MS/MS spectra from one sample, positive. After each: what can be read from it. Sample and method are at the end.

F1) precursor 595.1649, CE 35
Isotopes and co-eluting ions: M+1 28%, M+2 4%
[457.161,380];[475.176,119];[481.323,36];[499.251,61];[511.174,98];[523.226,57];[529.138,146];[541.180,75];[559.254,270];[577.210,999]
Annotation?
Tentative composition C27H31O15+. A better scan would help confirm this. Some main peaks are unassigned, so the spectrum may be mixed. Retention 2039 s.

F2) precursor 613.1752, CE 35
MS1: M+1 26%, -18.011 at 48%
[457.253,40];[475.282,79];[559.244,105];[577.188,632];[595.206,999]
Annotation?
Tentative composition C27H33O16+. This ion alone may not settle the call. Some main peaks are unassigned, so the spectrum may be mixed. Retention 2042 s.

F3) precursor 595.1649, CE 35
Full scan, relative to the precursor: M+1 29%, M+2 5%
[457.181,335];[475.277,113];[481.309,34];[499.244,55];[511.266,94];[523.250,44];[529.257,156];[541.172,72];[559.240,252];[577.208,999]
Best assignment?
Tentative composition C27H31O15+. A better scan would help confirm this. Some main peaks are unassigned, so the spectrum may be mixed. Retention 2043 s.

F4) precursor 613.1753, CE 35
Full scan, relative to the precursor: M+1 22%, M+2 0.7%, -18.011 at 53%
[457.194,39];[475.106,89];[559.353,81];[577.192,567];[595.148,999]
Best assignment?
Tentative composition C27H33O16+. This ion alone may not settle the call. Some main peaks are unassigned, so the spectrum may be mixed. Retention 2044 s.

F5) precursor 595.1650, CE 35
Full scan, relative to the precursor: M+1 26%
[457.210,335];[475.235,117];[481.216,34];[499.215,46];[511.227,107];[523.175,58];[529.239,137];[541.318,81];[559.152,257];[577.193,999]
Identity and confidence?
Tentative composition C27H31O15+. A better scan would help confirm this. Some main peaks are unassigned, so the spectrum may be mixed. Retention 2044 s.

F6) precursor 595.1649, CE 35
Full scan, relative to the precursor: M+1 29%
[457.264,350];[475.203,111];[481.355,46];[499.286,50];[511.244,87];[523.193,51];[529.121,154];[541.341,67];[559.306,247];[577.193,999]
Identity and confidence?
Tentative composition C27H31O15+. A better scan would help confirm this. Some main peaks are unassigned, so the spectrum may be mixed. Retention 2047 s.

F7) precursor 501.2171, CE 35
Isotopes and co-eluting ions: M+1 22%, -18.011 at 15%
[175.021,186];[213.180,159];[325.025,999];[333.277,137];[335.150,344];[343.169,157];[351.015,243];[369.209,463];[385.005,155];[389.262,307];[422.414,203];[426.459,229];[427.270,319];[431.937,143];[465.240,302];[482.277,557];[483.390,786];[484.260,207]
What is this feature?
Precursor loses HCl to 465.240. Retention 2065 s.

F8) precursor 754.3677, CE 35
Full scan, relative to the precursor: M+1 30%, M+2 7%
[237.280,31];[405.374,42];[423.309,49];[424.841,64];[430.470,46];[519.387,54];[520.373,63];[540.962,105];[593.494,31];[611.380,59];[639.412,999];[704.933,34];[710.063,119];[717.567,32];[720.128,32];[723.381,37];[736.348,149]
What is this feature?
Tentative formulas, best first: C41H57NO10P+ (score 0.18, explains 47%). Retention 2072 s.

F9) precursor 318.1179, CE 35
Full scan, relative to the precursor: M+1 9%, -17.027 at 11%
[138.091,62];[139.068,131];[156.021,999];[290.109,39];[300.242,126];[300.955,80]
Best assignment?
Tentative formulas, best first: C13H20NO8+ (score 0.31, explains 40%). Retention 2087 s.

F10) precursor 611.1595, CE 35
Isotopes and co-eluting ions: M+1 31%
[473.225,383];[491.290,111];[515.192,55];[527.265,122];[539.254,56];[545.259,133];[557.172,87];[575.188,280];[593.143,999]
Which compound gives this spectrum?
Tentative composition C27H31O16+. A better scan would help confirm this. Some main peaks are unassigned, so the spectrum may be mixed. Retention 2091 s.

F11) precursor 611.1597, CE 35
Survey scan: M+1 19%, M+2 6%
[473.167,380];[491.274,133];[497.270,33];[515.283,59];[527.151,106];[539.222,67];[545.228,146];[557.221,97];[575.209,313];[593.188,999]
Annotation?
Tentative composition C27H31O16+. A better scan would help confirm this. Some main peaks are unassigned, so the spectrum may be mixed. Retention 2093 s.

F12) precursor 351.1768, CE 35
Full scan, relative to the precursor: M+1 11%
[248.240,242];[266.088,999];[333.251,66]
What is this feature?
No confident match or formula. Retention 2095 s.

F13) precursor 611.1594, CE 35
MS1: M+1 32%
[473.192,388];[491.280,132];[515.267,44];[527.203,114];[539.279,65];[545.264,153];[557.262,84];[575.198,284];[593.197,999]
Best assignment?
Tentative composition C27H31O16+. A better scan would help confirm this. Some main peaks are unassigned, so the spectrum may be mixed. Retention 2096 s.

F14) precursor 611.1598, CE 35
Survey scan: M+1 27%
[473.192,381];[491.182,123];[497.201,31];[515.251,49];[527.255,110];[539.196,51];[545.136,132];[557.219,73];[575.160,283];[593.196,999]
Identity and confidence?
Tentative composition C27H31O16+. A better scan would help confirm this. Some main peaks are unassigned, so the spectrum may be mixed. Retention 2098 s.

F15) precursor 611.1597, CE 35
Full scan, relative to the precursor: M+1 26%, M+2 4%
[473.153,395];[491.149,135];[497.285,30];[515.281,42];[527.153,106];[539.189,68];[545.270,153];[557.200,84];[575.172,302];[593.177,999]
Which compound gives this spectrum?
Tentative composition C27H31O16+. Some main peaks are unassigned, so the spectrum may be mixed. Retention 2102 s.

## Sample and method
Listed for the study as a whole: Petroselinum crispum, blank sample
MS platform: LTQ-FT (Thermo Fisher Scientific)
Sample: treatment: cultivation shelf grown; cultivar: Paramount; tissue: shoot; organism: Petroselinum crispum
Project: LC-MS analysis of parsley
